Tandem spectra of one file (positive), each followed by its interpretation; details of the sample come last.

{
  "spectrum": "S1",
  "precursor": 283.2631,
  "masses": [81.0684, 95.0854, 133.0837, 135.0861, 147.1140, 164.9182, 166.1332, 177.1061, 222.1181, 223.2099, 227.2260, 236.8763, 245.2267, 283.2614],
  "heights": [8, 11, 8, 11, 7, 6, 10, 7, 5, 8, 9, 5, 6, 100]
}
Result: Ion C18H35O2+, likely [M+H]+ of C18H34O2; structure open. Elutes at 7.4 min.

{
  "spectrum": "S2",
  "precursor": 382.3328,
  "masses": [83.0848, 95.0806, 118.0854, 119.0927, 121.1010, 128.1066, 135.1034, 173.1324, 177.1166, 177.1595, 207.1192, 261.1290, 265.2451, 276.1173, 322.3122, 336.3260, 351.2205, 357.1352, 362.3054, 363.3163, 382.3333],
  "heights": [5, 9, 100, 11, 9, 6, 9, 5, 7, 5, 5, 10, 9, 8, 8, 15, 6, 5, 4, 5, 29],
  "annotation": ["C6H11+", "", "C5H12NO2+", "", "C9H13+", "C7H14NO+", "", "C13H17+", "", "", "", "", "", "", "", "C22H42NO+ (loss of CH2O2)", "", "", "", "", "precursor"]
}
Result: Likely the lipid FA 18:1 amide of valine (C23H43NO3, [M+H]+). Elutes at 7.5 min.

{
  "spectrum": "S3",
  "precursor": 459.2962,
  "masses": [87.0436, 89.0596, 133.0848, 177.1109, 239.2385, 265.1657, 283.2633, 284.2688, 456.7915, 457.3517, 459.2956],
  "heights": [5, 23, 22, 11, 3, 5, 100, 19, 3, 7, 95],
  "annotation": ["C4H7O2+", "", "", "", "", "C16H22N2Na+", "C18H35O2+", "", "", "", "precursor"]
}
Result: Ion formula probably C28H40N2NaO2+. This ion alone may not settle the call. Elutes at 7.4 min.

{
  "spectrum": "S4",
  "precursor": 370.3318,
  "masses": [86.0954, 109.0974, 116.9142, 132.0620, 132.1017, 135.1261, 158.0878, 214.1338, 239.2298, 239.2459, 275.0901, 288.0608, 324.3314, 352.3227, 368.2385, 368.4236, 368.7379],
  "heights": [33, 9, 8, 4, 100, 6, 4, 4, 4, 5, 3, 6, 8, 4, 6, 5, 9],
  "annotation": ["C5H12N+", "", "", "", "C6H14NO2+", "", "", "", "", "", "", "", "", "", "", "", ""]
}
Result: The ion is C22H44NO3+. A better scan would help confirm this. Elutes at 7.5 min.

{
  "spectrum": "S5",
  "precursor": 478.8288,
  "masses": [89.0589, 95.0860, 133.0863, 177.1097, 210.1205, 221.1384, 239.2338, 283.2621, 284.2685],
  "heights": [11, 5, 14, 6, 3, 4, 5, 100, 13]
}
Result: By mass alone: 95.0860 C7H11+, 89.0589 C4H9O2+. Elutes at 7.4 min.

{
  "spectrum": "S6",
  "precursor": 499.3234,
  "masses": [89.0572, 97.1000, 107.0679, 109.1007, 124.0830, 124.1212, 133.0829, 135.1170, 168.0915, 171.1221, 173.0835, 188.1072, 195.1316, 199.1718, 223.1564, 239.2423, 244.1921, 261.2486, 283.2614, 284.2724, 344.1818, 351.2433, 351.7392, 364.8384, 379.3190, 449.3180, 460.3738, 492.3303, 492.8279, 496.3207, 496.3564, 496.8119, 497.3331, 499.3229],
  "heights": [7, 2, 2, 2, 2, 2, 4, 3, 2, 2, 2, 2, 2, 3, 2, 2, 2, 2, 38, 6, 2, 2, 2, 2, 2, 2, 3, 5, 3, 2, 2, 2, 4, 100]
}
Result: By mass alone: 135.1170 C10H15+, 109.1007 C8H13+. Elutes at 7.4 min.

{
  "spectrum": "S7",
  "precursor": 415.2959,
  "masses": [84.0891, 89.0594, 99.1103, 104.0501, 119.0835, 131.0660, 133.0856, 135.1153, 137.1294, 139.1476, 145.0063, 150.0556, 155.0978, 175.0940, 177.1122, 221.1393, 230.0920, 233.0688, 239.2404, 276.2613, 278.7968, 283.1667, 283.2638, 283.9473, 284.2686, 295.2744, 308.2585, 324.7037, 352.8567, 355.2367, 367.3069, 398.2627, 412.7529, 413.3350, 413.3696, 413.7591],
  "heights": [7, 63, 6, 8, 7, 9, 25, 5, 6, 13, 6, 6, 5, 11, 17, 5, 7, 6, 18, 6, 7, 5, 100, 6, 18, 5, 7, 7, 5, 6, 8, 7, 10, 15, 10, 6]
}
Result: By mass alone: 139.1476 C10H19+, 89.0594 C4H9O2+. Often a marker: 89.0594 (polyethylene glycol unit); isomers are possible. Elutes at 7.4 min.

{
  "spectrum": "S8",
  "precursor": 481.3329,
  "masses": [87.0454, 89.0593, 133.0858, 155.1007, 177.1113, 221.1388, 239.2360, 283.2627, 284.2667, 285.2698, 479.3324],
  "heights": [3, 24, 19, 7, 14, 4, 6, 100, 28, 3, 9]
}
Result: By mass alone: 89.0593 C4H9O2+. Often a marker: 89.0593 (polyethylene glycol unit); isomers are possible. Elutes at 7.3 min.

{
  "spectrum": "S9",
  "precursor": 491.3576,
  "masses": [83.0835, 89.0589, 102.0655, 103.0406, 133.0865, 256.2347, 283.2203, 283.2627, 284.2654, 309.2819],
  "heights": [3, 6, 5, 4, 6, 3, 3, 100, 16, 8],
  "annotation": ["", "C4H9O2+", "", "", "", "", "", "C18H35O2+", "", ""]
}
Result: Tentatively CCCCCCCCCCCCCCCC(=O)OCCOCCOCCOCCOCC(=O)O or a related isomer (C26H50O8, [M+H]+). A better scan would help confirm this. Elutes at 7.5 min.
Ranked candidates for C26H50O8 [M+H]+: CCCCCCCCCCCCCCCC(=O)OCCOCCOCCOCCOCC(=O)O 67% | something else 33%

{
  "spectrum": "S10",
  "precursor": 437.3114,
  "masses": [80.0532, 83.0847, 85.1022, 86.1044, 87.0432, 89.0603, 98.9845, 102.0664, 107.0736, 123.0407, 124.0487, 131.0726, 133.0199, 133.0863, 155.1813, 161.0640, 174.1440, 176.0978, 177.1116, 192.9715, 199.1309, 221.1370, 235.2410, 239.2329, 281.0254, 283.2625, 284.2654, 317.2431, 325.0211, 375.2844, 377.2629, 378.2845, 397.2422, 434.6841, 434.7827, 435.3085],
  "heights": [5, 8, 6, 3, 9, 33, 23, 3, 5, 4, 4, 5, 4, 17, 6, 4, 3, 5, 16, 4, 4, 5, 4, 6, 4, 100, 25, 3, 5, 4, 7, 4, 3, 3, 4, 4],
  "annotation": ["", "C6H11+", "", "", "C4H7O2+", "C4H9O2+", "", "", "", "", "", "", "", "", "", "", "", "", "", "", "C11H19O3+", "C10H21O5+", "", "", "", "C18H35O2+", "", "", "", "", "", "", "", "", "", ""]
}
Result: Ion formula probably C22H45O8+. A better scan would help confirm this. Elutes at 7.4 min.

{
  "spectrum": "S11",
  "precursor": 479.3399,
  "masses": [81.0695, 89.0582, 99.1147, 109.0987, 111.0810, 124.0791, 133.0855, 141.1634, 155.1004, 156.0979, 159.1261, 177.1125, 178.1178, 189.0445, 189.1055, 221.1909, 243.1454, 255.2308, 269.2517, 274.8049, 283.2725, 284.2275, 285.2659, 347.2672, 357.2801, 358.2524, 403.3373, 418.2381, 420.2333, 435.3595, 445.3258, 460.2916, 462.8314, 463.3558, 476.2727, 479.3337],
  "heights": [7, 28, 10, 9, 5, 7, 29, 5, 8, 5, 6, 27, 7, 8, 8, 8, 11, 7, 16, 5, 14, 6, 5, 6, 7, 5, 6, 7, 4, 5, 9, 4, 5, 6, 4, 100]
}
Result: Ion formula probably C28H47O6+. A better scan would help confirm this. Elutes at 7.3 min.

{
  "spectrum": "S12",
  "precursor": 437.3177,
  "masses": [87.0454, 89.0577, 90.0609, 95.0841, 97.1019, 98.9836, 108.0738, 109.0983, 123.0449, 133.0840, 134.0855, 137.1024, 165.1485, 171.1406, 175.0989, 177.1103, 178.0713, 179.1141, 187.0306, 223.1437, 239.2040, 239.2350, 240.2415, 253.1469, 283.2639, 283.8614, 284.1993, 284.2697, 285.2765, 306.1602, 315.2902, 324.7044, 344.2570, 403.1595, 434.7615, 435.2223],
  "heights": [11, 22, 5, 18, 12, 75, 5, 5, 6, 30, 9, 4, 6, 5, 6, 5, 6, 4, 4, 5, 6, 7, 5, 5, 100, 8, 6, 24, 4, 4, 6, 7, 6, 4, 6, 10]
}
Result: Ion formula probably C28H41N2O2+. A better scan would help confirm this. Elutes at 7.4 min.

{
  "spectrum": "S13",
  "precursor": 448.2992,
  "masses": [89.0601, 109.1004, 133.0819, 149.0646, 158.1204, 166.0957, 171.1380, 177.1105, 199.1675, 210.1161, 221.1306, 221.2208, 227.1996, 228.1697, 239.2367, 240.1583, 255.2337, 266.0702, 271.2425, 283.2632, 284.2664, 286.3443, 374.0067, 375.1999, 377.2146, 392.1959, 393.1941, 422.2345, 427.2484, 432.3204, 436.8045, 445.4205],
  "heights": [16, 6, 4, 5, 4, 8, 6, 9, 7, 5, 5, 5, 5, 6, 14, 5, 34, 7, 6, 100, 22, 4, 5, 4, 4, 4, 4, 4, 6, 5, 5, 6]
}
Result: By mass alone: 171.1380 C10H19O2+, 109.1004 C8H13+, 89.0601 C4H9O2+. Often a marker: 89.0601 (polyethylene glycol unit); isomers are possible. Elutes at 7.4 min.

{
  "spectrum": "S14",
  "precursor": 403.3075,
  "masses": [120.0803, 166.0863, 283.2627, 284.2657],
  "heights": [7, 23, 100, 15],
  "annotation": ["", "", "C18H35O2+", ""]
}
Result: Ion formula probably C22H43O6+. A better scan would help confirm this. Elutes at 7.5 min.
Ranked candidates for C22H42O6 [M+H]+: Span 40, CCCCCCCCCCCCCCCC(=O)OCC(O)C1OCC(O)C1O 27% | 2-[2-(2-hexadecanoyloxyethoxy)ethoxy]acetic acid, CCCCCCCCCCCCCCCC(=O)OCCOCCOCC(=O)O 5% | something else 68%

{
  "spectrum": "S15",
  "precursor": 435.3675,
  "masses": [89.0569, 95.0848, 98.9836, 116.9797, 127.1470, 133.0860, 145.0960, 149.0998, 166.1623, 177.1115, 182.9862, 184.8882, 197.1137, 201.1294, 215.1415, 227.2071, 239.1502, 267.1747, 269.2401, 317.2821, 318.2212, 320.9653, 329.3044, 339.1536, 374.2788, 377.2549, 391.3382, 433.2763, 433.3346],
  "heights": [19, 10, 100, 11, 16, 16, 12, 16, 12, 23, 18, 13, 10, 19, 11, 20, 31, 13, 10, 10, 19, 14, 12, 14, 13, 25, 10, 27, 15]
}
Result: The ion is C24H51O6+. A better scan would help confirm this. Some main peaks are unassigned, so the spectrum may be mixed. Elutes at 7.3 min.

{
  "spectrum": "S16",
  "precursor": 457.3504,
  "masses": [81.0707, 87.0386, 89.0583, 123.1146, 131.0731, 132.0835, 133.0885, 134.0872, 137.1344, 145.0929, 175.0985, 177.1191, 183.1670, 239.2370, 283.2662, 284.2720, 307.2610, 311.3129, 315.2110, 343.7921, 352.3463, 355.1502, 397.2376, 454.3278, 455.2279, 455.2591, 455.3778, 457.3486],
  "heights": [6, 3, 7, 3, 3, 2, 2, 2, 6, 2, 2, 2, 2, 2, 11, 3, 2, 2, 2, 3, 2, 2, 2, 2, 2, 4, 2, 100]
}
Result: Ion formula probably C26H49O6+. A better scan would help confirm this. Elutes at 7.3 min.

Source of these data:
Species: Homo sapiens
MS platform: maXis impact HD
Extract: 90% ethanol-water
Material: stool (fecal swab)
Method: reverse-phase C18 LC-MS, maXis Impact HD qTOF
Data set: American Gut Phase 1 - Metabolomics
